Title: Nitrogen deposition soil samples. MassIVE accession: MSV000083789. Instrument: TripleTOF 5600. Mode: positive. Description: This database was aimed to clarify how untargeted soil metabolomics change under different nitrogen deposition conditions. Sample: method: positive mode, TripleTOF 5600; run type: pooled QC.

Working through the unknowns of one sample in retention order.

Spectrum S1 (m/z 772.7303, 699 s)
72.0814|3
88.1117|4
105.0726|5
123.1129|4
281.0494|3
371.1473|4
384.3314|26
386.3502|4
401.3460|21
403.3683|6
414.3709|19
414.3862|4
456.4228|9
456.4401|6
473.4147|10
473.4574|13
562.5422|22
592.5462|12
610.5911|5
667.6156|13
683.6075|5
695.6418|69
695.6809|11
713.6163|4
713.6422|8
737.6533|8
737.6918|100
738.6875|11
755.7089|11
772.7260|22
Losses from the precursor: NH3 to 755.7089, H2O + NH3 to 737.6918. No confident formula. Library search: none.

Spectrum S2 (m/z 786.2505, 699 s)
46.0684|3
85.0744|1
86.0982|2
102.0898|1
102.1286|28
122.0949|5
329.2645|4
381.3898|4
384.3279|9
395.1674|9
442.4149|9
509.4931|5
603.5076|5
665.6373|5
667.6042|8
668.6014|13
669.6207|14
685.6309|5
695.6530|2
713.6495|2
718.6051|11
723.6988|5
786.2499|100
Low-mass fragments fit 102.1286 C6H16N+, 86.0982 C5H12N+. No confident formula. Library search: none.

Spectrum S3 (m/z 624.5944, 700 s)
67.0552|5 (C5H7+)
70.0718|4
81.0730|6
83.0884|12
85.1015|8 (C6H13+)
95.0880|13
109.1008|5 (C8H13+)
165.1648|6 (C12H21+)
221.0809|3
304.2977|63 (C21H38N+)
324.3303|30 (C21H42NO+)
325.2699|58
334.3451|18 (C23H44N+)
337.2888|24 (C25H37+)
339.2860|20
339.3061|16 (C25H39+)
353.2899|12
557.2383|21
588.5695|16 (C39H74NO2+ loss of 2 H2O)
589.5053|8
589.5281|43
589.5656|11
606.5590|68
606.5837|100 (C39H76NO3+ loss of H2O)
606.6072|62
607.5584|11
A weak lead: Cer 39:1;O3, C39H77NO4, [M+H]+. Confidence 0.53.

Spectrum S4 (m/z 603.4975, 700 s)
87.0439|3 (C4H7O2+)
89.0603|1
121.0670|2 (C8H9O+)
163.0821|2
177.1284|3 (C12H17O+)
207.1033|4 (C12H15O3+)
263.1637|12 (C16H23O3+)
322.3087|2
585.5940|3
586.4206|6
603.5013|100 (C38H67O5+ precursor)
Ion formula probably C38H67O5+. A better scan would help confirm this. Confidence 0.78.
Candidates for C38H66O5 [M+H]+, with the chance of each: CCCCCCCCCCCCCCCCCC(=O)OC(C)C(CCCCCc1cc(C)c(O)c(C(C)(C)C)c1)C(=O)O (0.06) | CCCCCCCCCCCCCCCCCC(=O)OCCC(CCCCCc1cc(C)c(O)c(C(C)(C)C)c1)C(=O)O (0.05) | none of these (0.89)

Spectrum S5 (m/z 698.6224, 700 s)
80.0515|8 (C5H6N+)
117.0684|3
221.0819|4
260.2479|3
261.2204|12 (C18H29O+)
278.2516|6 (C18H32NO+)
295.1063|3
332.2943|10 (C22H38NO+)
374.3385|16
380.3672|8
381.2988|5 (C23H41O4+)
382.3921|8
411.3123|3
416.3837|28
425.3188|7
425.3511|4
453.3628|5
523.4608|6
619.4805|6
619.5181|85
620.5444|5
630.5403|35
630.5779|4
644.5735|6
644.5981|16 (C42H78NO3+ loss of 3 H2O)
644.6255|6 (C39H82NO5+ loss of C3H2O)
662.6135|93 (C42H80NO4+ loss of 2 H2O)
662.6492|13
663.5853|13
663.6201|8
680.6203|100 (C42H82NO5+ loss of H2O)
681.4719|5
681.5888|5
681.6378|5
698.6135|16
Ion formula probably C42H84NO6+. A better scan would help confirm this. Confidence 0.74.

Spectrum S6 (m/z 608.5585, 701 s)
79.0558|3
133.1012|4 (C10H13+)
275.2760|4
286.2731|12 (C17H36NO2+)
287.2717|18 (C21H35+)
292.3021|5 (C20H38N+)
304.3006|67 (C21H38N+)
305.2943|4
322.3186|6
326.3174|3
352.3108|4
360.3254|5
364.3274|6
382.3325|13 (C23H44NO3+)
563.4453|4
572.5378|39 (C38H70NO2+ loss of 2 H2O)
590.5447|100
608.5499|9
The ion is C38H74NO4+. Confidence 1.00.

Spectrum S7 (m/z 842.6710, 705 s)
158.1561|4 (C9H20NO+)
262.2545|6 (C18H32N+)
280.2609|4
367.3127|3
626.5751|4 (C38H76NO5+)
644.6010|8 (C42H78NO3+ loss of C6H14O7)
644.6124|5 (C46H78N+ loss of C2H14O10)
662.6068|41 (C42H80NO4+ loss of C6H12O6)
680.6202|100 (C42H82NO5+ loss of C6H10O5)
842.6679|23 (C48H92NO10+ precursor)
A weak lead: HexCer 42:2;O4, C48H91NO10, [M+H]+. Confidence 0.54.

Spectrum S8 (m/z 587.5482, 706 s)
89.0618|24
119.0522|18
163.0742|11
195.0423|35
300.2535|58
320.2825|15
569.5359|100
Losses from the precursor: H2O to 569.5359. Low-mass fragments fit 89.0618 C4H9O2+. Commonly read as 89.0618 (polyethylene glycol unit), though other structures fit. No confident formula. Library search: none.

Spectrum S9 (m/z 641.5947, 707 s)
105.0706|25 (C8H9+)
122.0995|4
256.2787|6
358.3090|87 (C24H40NO+)
375.3371|44 (C24H43N2O+)
386.3411|100 (C26H44NO+)
403.3658|33 (C26H47N2O+)
562.5591|8 (C37H72NO2+ loss of C5H5N)
641.5947|95 (C42H77N2O2+ precursor)
Ion C42H77N2O2+, likely [M+H]+ of C42H76N2O2; structure open. Confidence 0.88.
Candidates for C42H76N2O2 [M+H]+, with the chance of each: CCCCCCCCCCCCCCCCCC(=O)NCc1cccc(CNC(=O)CCCCCCCCCCCCCCC)c1 (in silico) (0.21) | none of these (0.79)

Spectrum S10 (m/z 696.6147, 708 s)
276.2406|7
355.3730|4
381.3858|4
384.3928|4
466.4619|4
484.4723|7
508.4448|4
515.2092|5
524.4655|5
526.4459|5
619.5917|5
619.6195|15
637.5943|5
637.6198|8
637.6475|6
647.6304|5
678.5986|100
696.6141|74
Likely inorganic or metal-containing ion. Confidence 0.80.

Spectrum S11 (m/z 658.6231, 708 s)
105.0709|10 (C8H9+)
358.3080|48 (C24H40NO+)
375.3347|19 (C24H43N2O+)
386.3395|50 (C26H44NO+)
403.3667|18 (C26H47N2O+)
640.5737|8
641.5907|100
Ion formula probably C42H80N3O2+. Confidence 0.65.
Candidates for C42H76N2O2 [M+NH4]+, with the chance of each: CCCCCCCCCCCCCCCCCC(=O)NCc1cccc(CNC(=O)CCCCCCCCCCCCCCC)c1 (in silico) (0.20) | none of these (0.80)

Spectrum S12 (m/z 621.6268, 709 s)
83.0890|1
100.1124|9 (C6H14N+)
117.1404|2 (C6H17N2+)
338.3368|1
338.3460|2 (C22H44NO+)
338.3649|1
355.3499|4
355.3683|20 (C22H47N2O+)
366.3739|5 (C24H48NO+)
383.3942|23
603.5632|2
603.6037|1
603.6448|1
619.6537|1
621.6232|100
Ion C40H81N2O2+, likely [M+H]+ of C40H80N2O2; structure open. Likely class: Fatty Acyls. Confidence 0.98.
Candidates for C40H80N2O2 [M+H]+, with the chance of each: CCCCCCCCCCCCCCCCCC(=O)NCCCCCCNC(=O)CCCCCCCCCCCCCCC (in silico) (0.19) | N-[(5R)-5-(hexadecanoylamino)hexyl]octadecanamide, CCCCCCCCCCCCCCCCCC(=O)NCCCCC(C)NC(=O)CCCCCCCCCCCCCCC (0.07) | N-[(2R)-6-(hexadecanoylamino)hexan-2-yl]octadecanamide, CCCCCCCCCCCCCCCCCC(=O)NC(C)CCCCNC(=O)CCCCCCCCCCCCCCC (0.04) | none of these (0.70)

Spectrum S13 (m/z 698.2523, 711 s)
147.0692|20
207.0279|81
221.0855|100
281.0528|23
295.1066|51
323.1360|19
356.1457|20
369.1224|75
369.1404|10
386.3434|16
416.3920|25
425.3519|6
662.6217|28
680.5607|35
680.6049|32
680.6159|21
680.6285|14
Likely siloxane background ion. Confidence 0.95.

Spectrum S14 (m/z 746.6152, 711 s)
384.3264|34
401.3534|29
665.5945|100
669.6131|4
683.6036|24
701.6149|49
Candidate ion formulas, none certain: C41H85N3O6P+ (score 0.10, explains 95%). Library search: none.

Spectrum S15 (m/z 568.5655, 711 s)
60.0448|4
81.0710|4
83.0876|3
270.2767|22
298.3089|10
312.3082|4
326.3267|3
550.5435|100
The ion is C36H74NO3+. A better scan would help confirm this. Much of the strong signal is not assigned to this ion.

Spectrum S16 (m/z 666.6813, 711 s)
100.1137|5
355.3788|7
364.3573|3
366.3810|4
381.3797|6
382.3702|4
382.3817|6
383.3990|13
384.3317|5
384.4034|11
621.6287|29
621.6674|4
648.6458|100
Losses from the precursor: C2H7N to 621.6287. Low-mass fragments fit 100.1137 C6H14N+. Candidate ion formulas, none certain: C43H88NO3+ (score 0.15, explains 44%). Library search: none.
